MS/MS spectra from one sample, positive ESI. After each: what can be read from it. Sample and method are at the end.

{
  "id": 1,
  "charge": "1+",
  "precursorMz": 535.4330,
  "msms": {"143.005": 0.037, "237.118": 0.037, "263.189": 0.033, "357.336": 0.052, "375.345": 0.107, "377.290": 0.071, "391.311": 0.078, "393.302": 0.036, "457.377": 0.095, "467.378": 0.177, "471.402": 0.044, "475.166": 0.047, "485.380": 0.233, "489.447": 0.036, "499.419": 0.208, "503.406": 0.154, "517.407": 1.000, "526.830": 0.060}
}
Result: Best ion formula, uncertain: C33H59O5+. Much of the strong signal is not assigned to this ion. tR 9.4 min.

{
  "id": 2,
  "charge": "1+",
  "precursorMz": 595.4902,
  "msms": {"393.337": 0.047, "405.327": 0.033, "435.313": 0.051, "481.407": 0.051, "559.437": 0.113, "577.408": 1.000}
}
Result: Best ion formula, uncertain: C36H67O6+. Another ion of the same compound would help confirm this. Much of the strong signal is not assigned to this ion. tR 8.4 min.

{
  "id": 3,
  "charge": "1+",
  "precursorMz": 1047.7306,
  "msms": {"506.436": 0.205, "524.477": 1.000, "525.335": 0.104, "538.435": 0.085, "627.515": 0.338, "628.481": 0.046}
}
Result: The ion is C52H109N2O14P2+. A better scan would help confirm this. Much of the strong signal is not assigned to this ion. tR 8.9 min.

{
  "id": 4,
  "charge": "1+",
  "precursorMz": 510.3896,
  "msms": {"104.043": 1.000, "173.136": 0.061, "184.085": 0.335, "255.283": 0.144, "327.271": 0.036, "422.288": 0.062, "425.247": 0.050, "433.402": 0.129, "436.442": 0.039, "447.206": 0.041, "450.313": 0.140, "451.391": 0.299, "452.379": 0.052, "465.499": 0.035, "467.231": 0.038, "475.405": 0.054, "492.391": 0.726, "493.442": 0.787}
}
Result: Best ion formula, uncertain: C26H57NO6P+. Much of the strong signal is not assigned to this ion. tR 9.8 min.

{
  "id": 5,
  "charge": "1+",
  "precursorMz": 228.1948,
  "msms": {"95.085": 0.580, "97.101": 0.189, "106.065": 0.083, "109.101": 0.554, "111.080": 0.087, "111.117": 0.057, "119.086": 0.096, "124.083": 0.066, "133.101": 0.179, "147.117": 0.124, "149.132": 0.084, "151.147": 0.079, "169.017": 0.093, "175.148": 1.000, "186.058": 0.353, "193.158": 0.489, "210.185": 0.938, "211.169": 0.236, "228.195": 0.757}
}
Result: Tentatively 13-aminotridec-8-enoic acid, NCCCCC=CCCCCCCC(=O)O or a related isomer (C13H25NO2, [M+H]+). Class: Fatty Acyls. tR 9.8 min.
Chance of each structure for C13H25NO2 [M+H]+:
- 13-aminotridec-8-enoic acid, NCCCCC=CCCCCCCC(=O)O (0.50)
- none of these (0.50)
Fragment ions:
- m/z 228.195 C13H26NO2+ (precursor)
- m/z 211.169 C13H23O2+ loss of NH3
- m/z 210.185 C13H24NO+ loss of H2O
- m/z 193.158 C13H21O+ loss of H2O + NH3
- m/z 175.148 C13H19+ loss of 2 H2O + NH3
- m/z 151.147 C11H19+ loss of C2H7NO2
- m/z 149.132 C11H17+ loss of C2H9NO2
- m/z 147.117 C11H15+ loss of C2H11NO2
- m/z 133.101 C10H13+ loss of C3H13NO2
- m/z 119.086 C9H11+ loss of C4H15NO2
- m/z 111.117 C8H15+ loss of C5H11NO2
- m/z 111.080 C7H11O+ loss of C6H15NO
- m/z 109.101 C8H13+ loss of C5H13NO2
- m/z 106.065 C7H8N+ loss of C6H18O2
- m/z 97.101 C7H13+ loss of C6H13NO2
- m/z 95.085 C7H11+ loss of C6H15NO2

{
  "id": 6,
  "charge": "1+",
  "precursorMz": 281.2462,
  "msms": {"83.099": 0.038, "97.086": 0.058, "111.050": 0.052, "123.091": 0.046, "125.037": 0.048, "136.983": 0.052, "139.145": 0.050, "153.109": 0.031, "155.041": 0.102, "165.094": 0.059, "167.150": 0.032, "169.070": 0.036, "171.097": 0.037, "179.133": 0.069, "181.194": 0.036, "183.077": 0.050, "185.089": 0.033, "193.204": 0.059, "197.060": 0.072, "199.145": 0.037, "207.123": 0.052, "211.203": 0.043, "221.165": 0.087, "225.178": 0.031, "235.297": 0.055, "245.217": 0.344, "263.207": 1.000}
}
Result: The ion is C18H33O2+. A better scan would help confirm this. Much of the strong signal is not assigned to this ion. tR 9.2 min.

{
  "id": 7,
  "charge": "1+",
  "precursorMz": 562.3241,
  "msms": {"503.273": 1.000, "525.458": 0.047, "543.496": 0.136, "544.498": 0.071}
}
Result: The ion is C26H54KNO7P+. A better scan would help confirm this. tR 9.0 min.

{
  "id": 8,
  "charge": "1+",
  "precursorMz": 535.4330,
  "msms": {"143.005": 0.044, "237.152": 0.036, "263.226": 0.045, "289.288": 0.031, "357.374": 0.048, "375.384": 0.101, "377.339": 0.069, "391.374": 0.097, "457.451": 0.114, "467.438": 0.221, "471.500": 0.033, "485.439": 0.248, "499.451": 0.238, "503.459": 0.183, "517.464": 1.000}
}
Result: Best ion formula, uncertain: C33H59O5+. A better scan would help confirm this. Much of the strong signal is not assigned to this ion. tR 9.3 min.

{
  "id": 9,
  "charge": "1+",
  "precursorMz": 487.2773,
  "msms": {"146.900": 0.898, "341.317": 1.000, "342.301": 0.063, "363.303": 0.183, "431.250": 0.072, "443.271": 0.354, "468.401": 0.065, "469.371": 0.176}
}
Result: Best ion formula, uncertain: C23H45NaO7P+. A better scan would help confirm this. tR 9.0 min.

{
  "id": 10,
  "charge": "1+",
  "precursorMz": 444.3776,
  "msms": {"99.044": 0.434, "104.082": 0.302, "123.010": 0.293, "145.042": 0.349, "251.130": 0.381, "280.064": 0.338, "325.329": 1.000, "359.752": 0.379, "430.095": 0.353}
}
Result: Best ion formula, uncertain: C24H50N3O4+. A better scan would help confirm this. tR 9.6 min.

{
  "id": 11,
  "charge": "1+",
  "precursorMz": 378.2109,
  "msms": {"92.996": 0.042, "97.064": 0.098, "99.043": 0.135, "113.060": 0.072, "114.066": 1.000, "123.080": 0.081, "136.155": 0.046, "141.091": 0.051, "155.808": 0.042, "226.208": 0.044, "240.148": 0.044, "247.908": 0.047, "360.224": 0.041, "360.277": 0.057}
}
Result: Best ion formula, uncertain: C17H32NO8+. A better scan would help confirm this. tR 10.1 min.

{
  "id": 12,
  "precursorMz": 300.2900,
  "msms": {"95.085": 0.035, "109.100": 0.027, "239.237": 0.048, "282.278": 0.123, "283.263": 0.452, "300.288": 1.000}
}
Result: C18H38NO2+; most likely C18H37NO2 as [M+H]+. No structure assigned. tR 8.9 min.
Chance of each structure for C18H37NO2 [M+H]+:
- Palmitoylethanolamide, CCCCCCCCCCCCCCCC(=O)NCCO (0.19)
- none of these (0.81)
Fragment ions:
- m/z 300.288 C18H38NO2+ (precursor)
- m/z 283.263 C18H35O2+ loss of NH3
- m/z 282.278 C18H36NO+ loss of H2O
- m/z 239.237 C16H31O+ loss of C2H7NO
- m/z 109.100 C8H13+ loss of C10H25NO2
- m/z 95.085 C7H11+

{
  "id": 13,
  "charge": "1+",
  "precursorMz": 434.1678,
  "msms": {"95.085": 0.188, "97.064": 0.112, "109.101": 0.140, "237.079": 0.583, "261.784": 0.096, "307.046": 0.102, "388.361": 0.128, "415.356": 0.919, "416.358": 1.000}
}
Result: Fragments with one fitting formula: 109.101 C8H13+, 97.064 C6H9O+, 95.085 C7H11+. Formula: undetermined. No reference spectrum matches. tR 10.0 min.

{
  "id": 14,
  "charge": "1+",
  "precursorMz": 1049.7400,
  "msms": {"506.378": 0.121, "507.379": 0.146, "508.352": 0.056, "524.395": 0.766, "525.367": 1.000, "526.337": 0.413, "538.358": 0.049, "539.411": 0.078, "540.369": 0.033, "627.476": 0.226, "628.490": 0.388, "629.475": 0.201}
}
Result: Best ion formula, uncertain: C52H109N2O14P2+. What was isolated is the M+2 isotope of that ion. tR 9.0 min.

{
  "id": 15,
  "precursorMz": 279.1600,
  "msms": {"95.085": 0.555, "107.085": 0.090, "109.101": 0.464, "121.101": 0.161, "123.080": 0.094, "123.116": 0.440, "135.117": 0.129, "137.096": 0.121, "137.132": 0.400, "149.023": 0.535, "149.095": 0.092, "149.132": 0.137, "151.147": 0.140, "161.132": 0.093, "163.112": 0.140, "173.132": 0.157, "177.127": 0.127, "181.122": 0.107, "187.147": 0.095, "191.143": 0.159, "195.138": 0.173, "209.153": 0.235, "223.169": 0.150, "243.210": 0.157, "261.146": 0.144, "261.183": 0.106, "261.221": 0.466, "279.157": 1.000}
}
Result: Fragments with one fitting formula: 173.132 C13H17+, 163.112 C11H15O+, 161.132 C12H17+, 151.147 C11H19+, 149.132 C11H17+, 149.095 C10H13O+, 137.132 C10H17+, 137.096 C9H13O+, 135.117 C10H15+, 123.116 C9H15+, 123.080 C8H11O+, 121.101 C9H13+, 109.101 C8H13+, 107.085 C8H11+, 95.085 C7H11+. Formula: undetermined. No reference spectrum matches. tR 9.9 min.

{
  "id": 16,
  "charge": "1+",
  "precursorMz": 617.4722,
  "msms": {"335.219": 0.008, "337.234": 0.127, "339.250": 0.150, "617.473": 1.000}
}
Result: Best ion formula, uncertain: C36H66NaO6+. tR 8.8 min.
Fragment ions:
- m/z 617.473 C36H66NaO6+ (precursor)
- m/z 339.250 C18H36NaO4+
- m/z 337.234 C18H34NaO4+
- m/z 335.219 C18H32NaO4+

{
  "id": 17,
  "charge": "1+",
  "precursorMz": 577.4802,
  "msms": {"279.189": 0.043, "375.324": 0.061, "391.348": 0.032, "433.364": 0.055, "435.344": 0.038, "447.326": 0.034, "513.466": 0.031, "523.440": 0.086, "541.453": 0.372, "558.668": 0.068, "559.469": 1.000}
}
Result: The ion is C36H65O5+. A better scan would help confirm this. tR 8.3 min.
Fragment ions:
- m/z 559.469 C36H63O4+ loss of H2O
- m/z 375.324 C25H43O2+

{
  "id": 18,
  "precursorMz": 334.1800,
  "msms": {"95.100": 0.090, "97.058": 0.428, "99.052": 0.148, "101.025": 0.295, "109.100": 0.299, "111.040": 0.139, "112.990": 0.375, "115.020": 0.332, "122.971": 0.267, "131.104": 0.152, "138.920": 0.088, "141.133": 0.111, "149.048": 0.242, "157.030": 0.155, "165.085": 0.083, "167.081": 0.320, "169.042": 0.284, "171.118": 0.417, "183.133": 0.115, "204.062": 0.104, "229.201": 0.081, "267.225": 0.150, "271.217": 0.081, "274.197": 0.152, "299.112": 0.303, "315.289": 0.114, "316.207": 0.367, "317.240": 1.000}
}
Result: Fragments with one fitting formula: 109.100 C8H13+. Formula: undetermined. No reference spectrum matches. tR 10.0 min.

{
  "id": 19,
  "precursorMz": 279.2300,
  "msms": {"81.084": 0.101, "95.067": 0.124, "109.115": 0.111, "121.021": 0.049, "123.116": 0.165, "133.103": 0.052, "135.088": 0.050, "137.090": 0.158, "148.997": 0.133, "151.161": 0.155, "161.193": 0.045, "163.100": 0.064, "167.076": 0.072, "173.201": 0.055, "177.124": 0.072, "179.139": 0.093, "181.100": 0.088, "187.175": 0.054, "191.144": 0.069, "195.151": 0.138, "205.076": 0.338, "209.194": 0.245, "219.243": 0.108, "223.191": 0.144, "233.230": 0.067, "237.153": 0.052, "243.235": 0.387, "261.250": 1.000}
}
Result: The ion is C18H31O2+. A better scan would help confirm this. Much of the strong signal is not assigned to this ion. tR 8.6 min.

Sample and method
Source: Homo sapiens
Instrument: LTQ Velos ETD
Study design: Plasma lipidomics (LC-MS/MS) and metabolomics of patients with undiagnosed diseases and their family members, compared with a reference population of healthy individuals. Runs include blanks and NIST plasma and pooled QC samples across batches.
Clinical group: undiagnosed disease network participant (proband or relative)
Method: LC-MS/MS lipidomics, positive mode
Material: blood plasma
Title: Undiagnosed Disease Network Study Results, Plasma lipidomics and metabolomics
